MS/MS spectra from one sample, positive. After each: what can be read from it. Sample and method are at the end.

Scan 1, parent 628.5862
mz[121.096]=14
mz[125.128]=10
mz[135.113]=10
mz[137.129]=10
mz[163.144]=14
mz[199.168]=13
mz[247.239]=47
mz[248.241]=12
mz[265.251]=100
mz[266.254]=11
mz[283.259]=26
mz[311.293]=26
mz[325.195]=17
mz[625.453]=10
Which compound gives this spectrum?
Main product ions: 311.293 C20H39O2+, 265.251 C18H33O+. Tentative composition C38H78NO5+. Eluted at 642 s.

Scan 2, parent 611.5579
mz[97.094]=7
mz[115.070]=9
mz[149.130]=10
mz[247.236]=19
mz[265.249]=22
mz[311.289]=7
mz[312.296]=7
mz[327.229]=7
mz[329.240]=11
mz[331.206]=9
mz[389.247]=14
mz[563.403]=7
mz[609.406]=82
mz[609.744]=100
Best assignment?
Tentative composition C38H75O5+. Some main peaks are unassigned, so the spectrum may be mixed. Eluted at 646 s.

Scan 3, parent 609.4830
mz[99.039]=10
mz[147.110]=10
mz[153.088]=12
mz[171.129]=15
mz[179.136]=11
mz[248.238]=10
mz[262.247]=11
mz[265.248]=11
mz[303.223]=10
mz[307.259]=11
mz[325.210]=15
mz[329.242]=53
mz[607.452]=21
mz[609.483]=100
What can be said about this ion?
No annotation. Eluted at 601 s.

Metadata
Source: Homo sapiens
MS platform: maXis
Study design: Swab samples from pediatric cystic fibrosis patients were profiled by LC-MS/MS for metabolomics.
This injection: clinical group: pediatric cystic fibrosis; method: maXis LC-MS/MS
Title: Pediatric CF samples
